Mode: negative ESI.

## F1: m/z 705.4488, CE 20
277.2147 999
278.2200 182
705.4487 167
[M-H]- of C40H67O8P; probably CCC=CCC=CCC=CCCCCCCCC(=O)OCC(COP(=O)(O)OC)OC(=O)CCCCCCCC=CCC=CCC=CCC or a near isomer. tR 3.5 min.
Peaks:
705.4487 C40H66O8P- precursor
277.2147 C18H29O2-
Ranked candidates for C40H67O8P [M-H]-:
0.74 CCC=CCC=CCC=CCCCCCCCC(=O)OCC(COP(=O)(O)OC)OC(=O)CCCCCCCC=CCC=CCC=CCC
0.04 CCC=CCC=CCC=CCC=CCCCCCCC(=O)OC(COC(=O)CCCCCCCC=CCC=CCCC)COP(=O)(O)OC
0.22 none of these

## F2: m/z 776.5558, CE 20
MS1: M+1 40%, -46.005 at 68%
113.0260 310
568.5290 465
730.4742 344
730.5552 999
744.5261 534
Best ion formula, uncertain: C41H78NO12-. This scan alone may not settle the call. tR 3.7 min.

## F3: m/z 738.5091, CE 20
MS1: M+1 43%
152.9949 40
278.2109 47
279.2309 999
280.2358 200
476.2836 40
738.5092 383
Likely formula C41H74NO8P ([M-H]-, ion C41H73NO8P-). Likely class: Glycerophospholipids. tR 3.5 min.
Peaks:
738.5092 C41H73NO8P- precursor
279.2309 C18H31O2-
278.2109 C17H28NO2-
152.9949 C3H6O5P-

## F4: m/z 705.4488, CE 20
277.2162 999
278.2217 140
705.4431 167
[M-H]- of C40H67O8P; probably CCC=CCC=CCC=CCCCCCCCC(=O)OCC(COP(=O)(O)OC)OC(=O)CCCCCCCC=CCC=CCC=CCC or a near isomer. tR 3.5 min.
Peaks:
705.4431 C40H66O8P- precursor
277.2162 C18H29O2-
Ranked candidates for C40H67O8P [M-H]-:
0.74 CCC=CCC=CCC=CCCCCCCCC(=O)OCC(COP(=O)(O)OC)OC(=O)CCCCCCCC=CCC=CCC=CCC
0.04 CCC=CCC=CCC=CCC=CCCCCCCC(=O)OC(COC(=O)CCCCCCCC=CCC=CCCC)COP(=O)(O)OC
0.22 none of these

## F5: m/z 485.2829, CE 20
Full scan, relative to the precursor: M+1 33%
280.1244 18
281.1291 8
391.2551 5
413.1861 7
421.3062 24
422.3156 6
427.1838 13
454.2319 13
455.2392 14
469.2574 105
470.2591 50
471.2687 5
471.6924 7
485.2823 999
Best ion formula, uncertain: C29H42O4P-. This scan alone may not settle the call. tR 1.8 min.

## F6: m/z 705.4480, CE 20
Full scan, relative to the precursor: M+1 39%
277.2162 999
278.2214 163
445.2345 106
[M-H]- of C40H67O8P; probably CCC=CCC=CCC=CCCCCCCCC(=O)OCC(COP(=O)(O)OC)OC(=O)CCCCCCCC=CCC=CCC=CCC or a near isomer. Likely class: Glycerophospholipids. tR 3.5 min.
Peaks:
445.2345 C22H38O7P-
277.2162 C18H29O2-
Ranked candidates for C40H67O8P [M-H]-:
0.74 CCC=CCC=CCC=CCCCCCCCC(=O)OCC(COP(=O)(O)OC)OC(=O)CCCCCCCC=CCC=CCC=CCC
0.04 CCC=CCC=CCC=CCC=CCCCCCCC(=O)OC(COC(=O)CCCCCCCC=CCC=CCCC)COP(=O)(O)OC
0.22 none of these

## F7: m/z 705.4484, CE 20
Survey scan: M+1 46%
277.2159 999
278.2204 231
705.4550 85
[M-H]- of C40H67O8P; probably CCC=CCC=CCC=CCCCCCCCC(=O)OCC(COP(=O)(O)OC)OC(=O)CCCCCCCC=CCC=CCC=CCC or a near isomer. Likely class: Glycerophospholipids. tR 3.5 min.
Peaks:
705.4550 C40H66O8P- precursor
277.2159 C18H29O2-
Ranked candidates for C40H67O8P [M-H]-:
0.74 CCC=CCC=CCC=CCCCCCCCC(=O)OCC(COP(=O)(O)OC)OC(=O)CCCCCCCC=CCC=CCC=CCC
0.04 CCC=CCC=CCC=CCC=CCCCCCCC(=O)OC(COC(=O)CCCCCCCC=CCC=CCCC)COP(=O)(O)OC
0.22 none of these

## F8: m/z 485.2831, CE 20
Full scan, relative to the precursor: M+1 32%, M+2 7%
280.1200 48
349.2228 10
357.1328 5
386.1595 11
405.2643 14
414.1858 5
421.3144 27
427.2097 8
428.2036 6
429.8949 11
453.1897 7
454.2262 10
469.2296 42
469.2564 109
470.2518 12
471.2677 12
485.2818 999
Best ion formula, uncertain: C29H42O4P-. This scan alone may not settle the call. tR 1.8 min.

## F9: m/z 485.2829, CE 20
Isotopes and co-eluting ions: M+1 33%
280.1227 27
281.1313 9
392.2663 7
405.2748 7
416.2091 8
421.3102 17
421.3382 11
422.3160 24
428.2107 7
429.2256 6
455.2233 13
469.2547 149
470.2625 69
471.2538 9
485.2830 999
Best ion formula, uncertain: C29H42O4P-. tR 1.8 min.
Peaks:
485.2830 C29H42O4P- precursor
469.2547 C28H38O4P- (CH4 lost)
281.1313 C15H22O3P-
Ranked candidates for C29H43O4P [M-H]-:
0.30 CC(C)(C)c1cc2c(c(C(C)(C)C)c1)OP(=O)(O)Oc1c(cc(C(C)(C)C)cc1C(C)(C)C)C2
0.06 CC(C)(C)c1c2ccc(c1C(C)(C)C)OP(=O)(O)Oc1ccc(c(C(C)(C)C)c1C(C)(C)C)C2
0.04 CC(C)(C)c1cc2c(c(C(C)(C)C)c1)Cc1c(cc(C(C)(C)C)cc1C(C)(C)C)OP(=O)(O)O2
0.03 CC(C)(C)c1cc(C(C)(C)C)c2cc1Cc1cc(c(C(C)(C)C)cc1C(C)(C)C)OP(=O)(O)O2
0.03 CC(C)(C)c1cc2c(cc1C(C)(C)C)OP(=O)(O)Oc1cc(C(C)(C)C)c(C(C)(C)C)cc1C2
0.54 none of these

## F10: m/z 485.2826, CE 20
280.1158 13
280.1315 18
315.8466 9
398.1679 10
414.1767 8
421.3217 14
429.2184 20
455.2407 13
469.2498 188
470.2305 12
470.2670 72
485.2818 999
[M-H]- of C29H43O4P; best candidate, uncertain: CC(C)(C)c1cc2c(c(C(C)(C)C)c1)OP(=O)(O)Oc1c(cc(C(C)(C)C)cc1C(C)(C)C)C2. This scan alone may not settle the call. tR 1.8 min.
Peaks:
485.2818 C29H42O4P- precursor
469.2498 C28H38O4P- (CH4 lost)
429.2184 C25H34O4P- (C4H8 lost)
Ranked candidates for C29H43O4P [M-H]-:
0.58 CC(C)(C)c1cc2c(c(C(C)(C)C)c1)OP(=O)(O)Oc1c(cc(C(C)(C)C)cc1C(C)(C)C)C2
0.42 none of these

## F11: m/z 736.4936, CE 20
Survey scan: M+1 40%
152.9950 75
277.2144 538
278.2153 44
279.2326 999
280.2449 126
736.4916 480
Likely formula C41H72NO8P ([M-H]-, ion C41H71NO8P-). Likely class: Glycerophospholipids. tR 3.3 min.
Peaks:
736.4916 C41H71NO8P- precursor
279.2326 C18H31O2-
152.9950 C3H6O5P-

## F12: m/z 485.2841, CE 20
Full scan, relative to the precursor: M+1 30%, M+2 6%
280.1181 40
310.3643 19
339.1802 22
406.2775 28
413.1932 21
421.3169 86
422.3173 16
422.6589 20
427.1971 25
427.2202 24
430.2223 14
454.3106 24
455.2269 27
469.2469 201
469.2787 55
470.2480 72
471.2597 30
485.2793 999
Best ion formula, uncertain: C29H42O4P-. This scan alone may not settle the call. tR 1.8 min.

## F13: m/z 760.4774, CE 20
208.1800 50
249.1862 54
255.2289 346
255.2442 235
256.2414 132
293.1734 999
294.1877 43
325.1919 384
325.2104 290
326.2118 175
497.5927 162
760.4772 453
Likely formula C39H72NO11P ([M-H]-, ion C39H71NO11P-). tR 2.8 min.
Peaks:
760.4772 C39H71NO11P- precursor
325.1919 C18H30O3P-
294.1877 C20H24NO-
293.1734 C17H25O4-
249.1862 C16H25O2-

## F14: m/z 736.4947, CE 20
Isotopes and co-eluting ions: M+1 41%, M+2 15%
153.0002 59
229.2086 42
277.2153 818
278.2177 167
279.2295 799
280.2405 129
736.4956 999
[M-H]- of PE 36:5, C41H72NO8P. tR 3.3 min.

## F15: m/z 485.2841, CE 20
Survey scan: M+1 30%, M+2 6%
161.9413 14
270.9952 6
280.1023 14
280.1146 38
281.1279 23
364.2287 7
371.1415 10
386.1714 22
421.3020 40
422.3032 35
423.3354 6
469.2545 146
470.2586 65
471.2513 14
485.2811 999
[M-H]- of C29H43O4P; best candidate, uncertain: CC(C)(C)c1cc2c(c(C(C)(C)C)c1)OP(=O)(O)Oc1c(cc(C(C)(C)C)cc1C(C)(C)C)C2. This scan alone may not settle the call. tR 1.8 min.
Peaks:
485.2811 C29H42O4P- precursor
469.2545 C28H38O4P- (CH4 lost)
371.1415 C21H24O4P-
Ranked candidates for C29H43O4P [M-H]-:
0.58 CC(C)(C)c1cc2c(c(C(C)(C)C)c1)OP(=O)(O)Oc1c(cc(C(C)(C)C)cc1C(C)(C)C)C2
0.42 none of these

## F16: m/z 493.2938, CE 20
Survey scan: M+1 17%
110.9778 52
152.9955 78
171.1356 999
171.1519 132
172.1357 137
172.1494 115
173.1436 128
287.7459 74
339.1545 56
[M-H]- of C24H47O8P; best candidate, uncertain: CCCCCCCCCC(=O)OCC(COP(=O)(O)OC)OC(=O)CCCCCCCCC. Some main peaks are unassigned, so the spectrum may be mixed. tR 2.2 min.

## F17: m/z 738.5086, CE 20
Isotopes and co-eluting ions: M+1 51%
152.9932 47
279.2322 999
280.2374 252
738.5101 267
Likely formula C41H74NO8P ([M-H]-, ion C41H73NO8P-). Likely class: Glycerophospholipids. tR 3.5 min.
Peaks:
738.5101 C41H73NO8P- precursor
279.2322 C18H31O2-

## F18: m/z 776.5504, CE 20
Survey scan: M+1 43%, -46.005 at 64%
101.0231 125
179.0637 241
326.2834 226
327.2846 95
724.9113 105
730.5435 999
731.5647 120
The ion is C41H78NO12-. This scan alone may not settle the call. tR 3.7 min.
Peaks:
730.5435 C40H76NO10- (CH2O2 lost)
326.2834 C23H36N-
101.0231 C4H5O3-

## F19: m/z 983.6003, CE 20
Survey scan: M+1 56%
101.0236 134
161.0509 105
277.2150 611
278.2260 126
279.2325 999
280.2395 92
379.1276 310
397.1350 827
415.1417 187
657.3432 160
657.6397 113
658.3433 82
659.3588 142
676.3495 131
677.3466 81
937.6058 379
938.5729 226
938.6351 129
Likely formula C48H92O13P2 ([M+HCOO]-, ion C49H93O15P2-). This scan alone may not settle the call. tR 3.7 min.
Peaks:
279.2325 C18H31O2-
277.2150 C18H29O2-
161.0509 C3H15O3P2-
101.0236 C4H5O3-

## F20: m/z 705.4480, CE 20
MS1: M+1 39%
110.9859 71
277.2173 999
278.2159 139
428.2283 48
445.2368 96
[M-H]- of C40H67O8P; probably CCC=CCC=CCC=CCCCCCCCC(=O)OCC(COP(=O)(O)OC)OC(=O)CCCCCCCC=CCC=CCC=CCC or a near isomer. tR 3.5 min.
Peaks:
445.2368 C22H38O7P-
277.2173 C18H29O2-
110.9859 CH4O4P-
Ranked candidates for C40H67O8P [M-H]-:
0.73 CCC=CCC=CCC=CCCCCCCCC(=O)OCC(COP(=O)(O)OC)OC(=O)CCCCCCCC=CCC=CCC=CCC
0.04 CCC=CCC=CCC=CCC=CCCCCCCC(=O)OC(COC(=O)CCCCCCCC=CCC=CCCC)COP(=O)(O)OC
0.23 none of these

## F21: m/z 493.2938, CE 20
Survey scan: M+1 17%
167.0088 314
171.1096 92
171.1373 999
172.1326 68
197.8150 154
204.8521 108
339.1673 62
Best ion formula, uncertain: C24H46O8P-. Some main peaks are unassigned, so the spectrum may be mixed. tR 2.2 min.

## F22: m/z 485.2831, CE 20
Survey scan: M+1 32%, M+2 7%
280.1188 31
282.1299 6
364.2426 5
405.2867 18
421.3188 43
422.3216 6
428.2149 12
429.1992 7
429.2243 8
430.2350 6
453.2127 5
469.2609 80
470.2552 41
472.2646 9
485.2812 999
Best ion formula, uncertain: C29H42O4P-. This scan alone may not settle the call. tR 1.8 min.

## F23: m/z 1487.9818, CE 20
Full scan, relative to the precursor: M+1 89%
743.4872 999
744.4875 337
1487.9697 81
The ion is C80H145O20P2-. This ion alone may not settle the call. Some main peaks are unassigned, so the spectrum may be mixed. tR 3.6 min.

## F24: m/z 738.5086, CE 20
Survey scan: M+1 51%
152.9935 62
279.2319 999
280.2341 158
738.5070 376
Likely formula C41H74NO8P ([M-H]-, ion C41H73NO8P-). Likely class: Glycerophospholipids. tR 3.5 min.
Peaks:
738.5070 C41H73NO8P- precursor
279.2319 C18H31O2-

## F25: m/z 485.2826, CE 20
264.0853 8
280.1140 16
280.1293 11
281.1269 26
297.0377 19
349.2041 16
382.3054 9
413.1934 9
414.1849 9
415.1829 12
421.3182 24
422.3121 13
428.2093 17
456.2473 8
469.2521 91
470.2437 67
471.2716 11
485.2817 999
Best ion formula, uncertain: C29H42O4P-. This scan alone may not settle the call. tR 1.8 min.

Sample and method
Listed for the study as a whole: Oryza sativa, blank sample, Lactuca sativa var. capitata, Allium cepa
Acquired on: Waters Xevo G2 Q-Tof
Sample metadata: growth med: soil (promix and vermiculite); organism: Lactuca sativa var. capitata; tissue: leaf, stem; cultivar: Star ray
Data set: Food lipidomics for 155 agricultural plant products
